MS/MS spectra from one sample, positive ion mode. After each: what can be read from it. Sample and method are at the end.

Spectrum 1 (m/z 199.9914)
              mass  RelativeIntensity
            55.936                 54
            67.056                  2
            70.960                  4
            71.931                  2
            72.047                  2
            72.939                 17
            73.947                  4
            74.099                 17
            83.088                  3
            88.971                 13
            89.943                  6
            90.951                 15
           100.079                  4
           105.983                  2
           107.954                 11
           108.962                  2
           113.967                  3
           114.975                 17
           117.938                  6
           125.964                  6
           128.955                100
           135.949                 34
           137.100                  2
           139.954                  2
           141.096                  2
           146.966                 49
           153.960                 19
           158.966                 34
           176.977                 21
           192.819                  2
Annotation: Reads as inorganic or metal-containing ion. Elutes at 234 s.

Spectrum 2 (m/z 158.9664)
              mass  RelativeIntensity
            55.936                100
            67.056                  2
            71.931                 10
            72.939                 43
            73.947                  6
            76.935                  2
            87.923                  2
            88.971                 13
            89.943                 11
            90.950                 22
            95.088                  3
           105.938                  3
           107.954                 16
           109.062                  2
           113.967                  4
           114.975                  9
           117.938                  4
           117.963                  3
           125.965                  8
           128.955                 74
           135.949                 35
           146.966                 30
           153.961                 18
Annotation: Reads as inorganic or metal-containing ion. Elutes at 236 s.

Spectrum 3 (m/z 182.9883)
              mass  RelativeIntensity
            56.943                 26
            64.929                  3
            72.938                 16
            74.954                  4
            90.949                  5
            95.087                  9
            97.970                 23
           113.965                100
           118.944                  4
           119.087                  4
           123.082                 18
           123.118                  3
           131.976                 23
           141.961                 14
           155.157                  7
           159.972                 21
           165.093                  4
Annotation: Reads as inorganic or metal-containing ion. Elutes at 231 s.

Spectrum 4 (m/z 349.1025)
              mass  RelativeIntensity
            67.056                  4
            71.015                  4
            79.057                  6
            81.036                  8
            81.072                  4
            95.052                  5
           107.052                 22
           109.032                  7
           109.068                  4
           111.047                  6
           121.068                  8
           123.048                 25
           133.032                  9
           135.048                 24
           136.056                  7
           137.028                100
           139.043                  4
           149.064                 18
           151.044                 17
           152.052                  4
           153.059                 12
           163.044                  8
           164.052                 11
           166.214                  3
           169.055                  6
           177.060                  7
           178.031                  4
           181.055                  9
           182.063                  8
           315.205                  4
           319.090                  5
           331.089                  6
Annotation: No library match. Candidate ion formulas, none certain: C17H18FN2O3S+, score 0.61. If right, neutral C17H17FN2O3S, [M+H]+. If C17H18FN2O3S+: fragment formulas: 319.090 C16H16FN2O2S+, 182.063 C9H12NOS+, 164.052 C9H7FNO+, 152.052 C8H7FNO+, 139.043 C4H11O3S+, 137.028 C4H9O3S+, 136.056 C8H7FN+, 135.048 C5H11O2S+, 133.032 C5H9O2S+, 123.048 C4H11O2S+, 121.068 C5H13OS+, 109.032 C3H9O2S+, 107.052 C4H11OS+. Elutes at 240 s.

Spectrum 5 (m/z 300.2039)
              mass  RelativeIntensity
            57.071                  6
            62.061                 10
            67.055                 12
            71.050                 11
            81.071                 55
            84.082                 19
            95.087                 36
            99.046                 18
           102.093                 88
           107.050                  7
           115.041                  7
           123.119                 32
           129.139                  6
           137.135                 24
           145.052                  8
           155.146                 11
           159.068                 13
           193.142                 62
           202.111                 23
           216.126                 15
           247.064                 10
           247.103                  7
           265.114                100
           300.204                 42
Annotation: Best ion formula, uncertain: C13H26N5O3+. This spectrum alone may not be enough to confirm it. Much of the strong signal is not assigned to this ion. Elutes at 230 s.

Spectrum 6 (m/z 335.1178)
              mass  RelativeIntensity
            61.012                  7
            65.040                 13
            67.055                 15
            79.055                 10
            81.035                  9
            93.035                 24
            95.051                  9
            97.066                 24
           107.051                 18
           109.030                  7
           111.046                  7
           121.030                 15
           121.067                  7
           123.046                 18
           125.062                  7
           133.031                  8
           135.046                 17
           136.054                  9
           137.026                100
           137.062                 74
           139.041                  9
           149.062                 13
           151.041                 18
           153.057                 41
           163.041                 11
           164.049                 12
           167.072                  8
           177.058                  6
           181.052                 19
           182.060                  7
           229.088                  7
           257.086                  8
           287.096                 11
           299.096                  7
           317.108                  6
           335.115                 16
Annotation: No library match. Candidate ion formulas, none certain: C15H19N4O3S+, score 0.22. Elutes at 233 s.

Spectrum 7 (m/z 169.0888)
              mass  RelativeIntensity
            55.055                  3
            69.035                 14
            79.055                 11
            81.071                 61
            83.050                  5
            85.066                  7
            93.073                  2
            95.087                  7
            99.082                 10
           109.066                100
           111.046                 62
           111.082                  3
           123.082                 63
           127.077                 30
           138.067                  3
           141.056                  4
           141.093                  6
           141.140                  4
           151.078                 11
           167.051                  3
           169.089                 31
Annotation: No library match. Formula: undetermined. Mass differences fit H2O to 151.078, C2H2O to 127.077, CH2O2 to 123.082, C2H4O2 to 109.066. Elutes at 233 s.

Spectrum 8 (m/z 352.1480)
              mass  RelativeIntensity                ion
            67.055                  5
            73.030                  3
            74.007                 27
            79.055                  5          C3H8FO+
            81.071                  3
            86.007                  3
            86.098                  2
            88.041                  5
            91.056                  4          C4H8FO+
            92.018                  3
            93.071                  7         C4H10FO+
            95.087                  3
            97.012                  3
           107.087                  5         C5H12FO+
           114.003                  3
           119.087                  5         C6H12FO+
           120.013                100
           121.103                  6         C6H14FO+
           131.088                  6         C7H12FO+
           132.014                  5
           133.103                  2
           136.078                  9       C5H11FNO2+
           140.018                  6
           149.099                 11
           177.094                  4
           193.100                  4
           195.105                  4
           252.109                 12
           270.121                  4
           271.105                  3
           288.129                  3
           298.116                 14      C17H14F2N3+
           299.099                  3
           316.127                  2
           334.137                 22    C17H18F2N3O2+
           352.148                 21 C17H20F2N3O3+ (precursor)
Annotation: Best ion formula, uncertain: C17H20F2N3O3+. A better scan would help confirm this. Elutes at 230 s.

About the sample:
Organism or sample type: Mus musculus
Mass spectrometer: Q Exactive
Dataset: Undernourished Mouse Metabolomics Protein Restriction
